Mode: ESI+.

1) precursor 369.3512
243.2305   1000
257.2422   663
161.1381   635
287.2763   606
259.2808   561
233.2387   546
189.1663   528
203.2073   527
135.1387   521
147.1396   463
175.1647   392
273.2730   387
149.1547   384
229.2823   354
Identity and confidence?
Best ion formula, uncertain: C27H45+. A better scan would help confirm this. Some main peaks are unassigned, so the spectrum may be mixed. Retention 1741 s.

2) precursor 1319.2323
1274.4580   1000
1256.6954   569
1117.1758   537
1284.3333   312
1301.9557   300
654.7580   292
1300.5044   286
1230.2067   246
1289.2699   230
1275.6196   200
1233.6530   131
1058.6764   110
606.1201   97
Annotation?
The ion is C90H160NO4+. Another ion of the same compound would help confirm this. Retention 1768 s.

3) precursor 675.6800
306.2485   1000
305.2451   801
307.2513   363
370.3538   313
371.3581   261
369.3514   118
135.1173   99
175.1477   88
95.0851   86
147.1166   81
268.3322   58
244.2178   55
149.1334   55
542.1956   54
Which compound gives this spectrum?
Small ions: 147.1166 C11H15+, 135.1173 C10H15+, 95.0851 C7H11+. Retention 1764 s.

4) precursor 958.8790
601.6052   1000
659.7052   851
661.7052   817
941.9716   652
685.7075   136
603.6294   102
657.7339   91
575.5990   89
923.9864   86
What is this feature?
Best ion formula, uncertain: C61H116NO6+. Retention 1785 s.

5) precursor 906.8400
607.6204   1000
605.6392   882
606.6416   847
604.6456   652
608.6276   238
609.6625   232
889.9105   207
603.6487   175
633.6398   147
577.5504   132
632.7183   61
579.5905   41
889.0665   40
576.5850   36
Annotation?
Best ion formula, uncertain: C57H110NO6+. The selected precursor is its M+2 isotope peak. Retention 1748 s.

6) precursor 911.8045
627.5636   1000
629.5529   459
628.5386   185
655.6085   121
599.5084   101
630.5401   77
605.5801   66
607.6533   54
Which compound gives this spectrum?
The ion is C57H108NaO6+. A better scan would help confirm this. Retention 1788 s.

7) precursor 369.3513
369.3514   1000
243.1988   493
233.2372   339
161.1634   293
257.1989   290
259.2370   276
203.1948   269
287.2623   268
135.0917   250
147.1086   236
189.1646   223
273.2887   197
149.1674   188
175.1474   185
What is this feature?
Best ion formula, uncertain: C27H45+. A better scan would help confirm this. Some main peaks are unassigned, so the spectrum may be mixed. Retention 1770 s.

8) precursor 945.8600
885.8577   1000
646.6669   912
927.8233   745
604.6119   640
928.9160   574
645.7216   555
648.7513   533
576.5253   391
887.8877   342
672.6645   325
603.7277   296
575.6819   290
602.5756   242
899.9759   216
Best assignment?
Best ion formula, uncertain: C59H113N2O6+. Another ion of the same compound would help confirm this. Retention 1743 s.

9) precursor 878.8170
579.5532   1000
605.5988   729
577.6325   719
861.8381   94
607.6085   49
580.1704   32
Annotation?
Best ion formula, uncertain: C55H108NO6+. Retention 1748 s.

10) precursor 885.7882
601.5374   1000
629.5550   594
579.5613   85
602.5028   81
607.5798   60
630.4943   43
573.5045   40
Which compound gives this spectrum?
The ion is C55H106NaO6+. A better scan would help confirm this. Retention 1783 s.

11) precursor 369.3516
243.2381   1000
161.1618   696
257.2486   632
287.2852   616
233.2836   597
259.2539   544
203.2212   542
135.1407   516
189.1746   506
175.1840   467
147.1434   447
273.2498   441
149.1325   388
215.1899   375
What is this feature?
Best ion formula, uncertain: C27H45+. A better scan would help confirm this. Some main peaks are unassigned, so the spectrum may be mixed. Retention 1761 s.

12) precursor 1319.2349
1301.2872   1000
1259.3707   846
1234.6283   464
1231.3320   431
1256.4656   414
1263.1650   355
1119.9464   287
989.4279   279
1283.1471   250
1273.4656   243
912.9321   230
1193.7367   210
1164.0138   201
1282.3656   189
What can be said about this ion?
Best ion formula, uncertain: C90H160NO4+. Another ion of the same compound would help confirm this. Retention 1778 s.

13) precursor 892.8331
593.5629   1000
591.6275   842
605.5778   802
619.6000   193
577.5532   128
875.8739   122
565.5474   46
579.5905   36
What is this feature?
Best ion formula, uncertain: C56H110NO6+. A better scan would help confirm this. Retention 1749 s.

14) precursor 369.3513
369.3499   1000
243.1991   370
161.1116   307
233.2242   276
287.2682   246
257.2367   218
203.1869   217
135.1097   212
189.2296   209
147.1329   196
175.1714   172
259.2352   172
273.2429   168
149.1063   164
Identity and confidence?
Best ion formula, uncertain: C27H45+. A better scan would help confirm this. Some main peaks are unassigned, so the spectrum may be mixed. Retention 1779 s.

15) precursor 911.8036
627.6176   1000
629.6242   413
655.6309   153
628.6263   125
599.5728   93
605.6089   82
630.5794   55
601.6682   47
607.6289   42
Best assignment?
The ion is C57H108NaO6+. A better scan would help confirm this. Retention 1779 s.

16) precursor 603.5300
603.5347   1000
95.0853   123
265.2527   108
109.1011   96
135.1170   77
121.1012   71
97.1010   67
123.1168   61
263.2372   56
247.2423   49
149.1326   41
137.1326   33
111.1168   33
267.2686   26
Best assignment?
Small ions: 149.1326 C11H17+, 137.1326 C10H17+, 135.1170 C10H15+, 123.1168 C9H15+, 121.1012 C9H13+, 111.1168 C8H15+, 109.1011 C8H13+, 97.1010 C7H13+, 95.0853 C7H11+. Retention 1746 s.

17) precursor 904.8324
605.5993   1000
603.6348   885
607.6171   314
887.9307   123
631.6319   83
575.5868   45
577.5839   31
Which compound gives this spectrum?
The ion is C57H110NO6+. A better scan would help confirm this. Retention 1745 s.

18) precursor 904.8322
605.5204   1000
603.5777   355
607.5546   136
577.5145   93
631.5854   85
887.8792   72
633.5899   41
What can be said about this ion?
Best ion formula, uncertain: C57H110NO6+. Some main peaks are unassigned, so the spectrum may be mixed. Retention 1755 s.

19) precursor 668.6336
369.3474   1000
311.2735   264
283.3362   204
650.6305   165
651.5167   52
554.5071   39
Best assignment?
The ion is C45H82NO2+. Retention 1766 s.

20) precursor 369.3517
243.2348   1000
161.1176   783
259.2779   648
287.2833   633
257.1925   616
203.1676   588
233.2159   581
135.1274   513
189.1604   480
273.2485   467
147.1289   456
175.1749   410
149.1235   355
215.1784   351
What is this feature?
Best ion formula, uncertain: C27H45+. A better scan would help confirm this. Some main peaks are unassigned, so the spectrum may be mixed. Retention 1789 s.

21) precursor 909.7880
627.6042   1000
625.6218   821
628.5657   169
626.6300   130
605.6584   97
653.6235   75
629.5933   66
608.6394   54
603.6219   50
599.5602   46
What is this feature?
C57H106NaO6+; most likely C57H106O6 as [M+Na]+. No structure assigned. A better scan would help confirm this. Estimated probability 0.92. Retention 1739 s.
Peak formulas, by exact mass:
- 599.5602 = C37H75O5+
- 605.6584 = C42H85O+
- 627.6042 = C41H80NaO2+

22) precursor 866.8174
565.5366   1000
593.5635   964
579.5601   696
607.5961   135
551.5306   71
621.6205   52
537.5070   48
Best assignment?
Best ion formula, uncertain: C54H108NO6+. A better scan would help confirm this. Retention 1751 s.

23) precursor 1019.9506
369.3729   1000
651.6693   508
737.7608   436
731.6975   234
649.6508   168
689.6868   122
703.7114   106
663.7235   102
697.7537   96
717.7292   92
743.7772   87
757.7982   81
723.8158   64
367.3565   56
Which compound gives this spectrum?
Best ion formula, uncertain: C72H123O2+. A better scan would help confirm this. Retention 1768 s.

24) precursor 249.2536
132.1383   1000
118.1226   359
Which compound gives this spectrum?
Small ions: 132.1383 C7H18NO+, 118.1226 C6H16NO+. Retention 1756 s.

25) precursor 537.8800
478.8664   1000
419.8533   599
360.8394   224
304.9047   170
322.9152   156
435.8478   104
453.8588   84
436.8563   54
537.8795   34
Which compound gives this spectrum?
Reads as inorganic or metal-containing ion. Estimated probability 0.80. Retention 1759 s.

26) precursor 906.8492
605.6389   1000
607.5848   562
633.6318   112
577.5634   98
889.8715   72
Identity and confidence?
Best ion formula, uncertain: C57H112NO6+. A better scan would help confirm this. Retention 1788 s.

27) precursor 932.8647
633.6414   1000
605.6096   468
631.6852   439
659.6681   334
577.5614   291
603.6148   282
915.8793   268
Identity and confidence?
Best ion formula, uncertain: C59H114NO6+. A better scan would help confirm this. Estimated probability 0.76. Retention 1777 s.
Peak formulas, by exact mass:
- 659.6681 = C45H87O2+

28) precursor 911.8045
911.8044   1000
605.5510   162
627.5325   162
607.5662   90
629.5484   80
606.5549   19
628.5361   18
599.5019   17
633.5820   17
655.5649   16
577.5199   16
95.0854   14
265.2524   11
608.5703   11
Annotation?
C57H108NaO6+; most likely C57H108O6 as [M+Na]+. No structure assigned. Estimated probability 0.87. Retention 1788 s.
Peak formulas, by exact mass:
- 95.0854 = C7H11+
- 265.2524 = C18H33O+
- 577.5199 = C37H69O4+
- 599.5019 = C37H68NaO4+
- 627.5325 = C39H72NaO4+
- 655.5649 = C41H76NaO4+
- 911.8044 = C57H108NaO6+ precursor

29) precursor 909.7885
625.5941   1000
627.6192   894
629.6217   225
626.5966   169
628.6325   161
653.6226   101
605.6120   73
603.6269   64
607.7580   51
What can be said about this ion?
Best ion formula, uncertain: C57H106NaO6+. Retention 1748 s.

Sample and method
MS platform: LTQ Velos ETD
Preparation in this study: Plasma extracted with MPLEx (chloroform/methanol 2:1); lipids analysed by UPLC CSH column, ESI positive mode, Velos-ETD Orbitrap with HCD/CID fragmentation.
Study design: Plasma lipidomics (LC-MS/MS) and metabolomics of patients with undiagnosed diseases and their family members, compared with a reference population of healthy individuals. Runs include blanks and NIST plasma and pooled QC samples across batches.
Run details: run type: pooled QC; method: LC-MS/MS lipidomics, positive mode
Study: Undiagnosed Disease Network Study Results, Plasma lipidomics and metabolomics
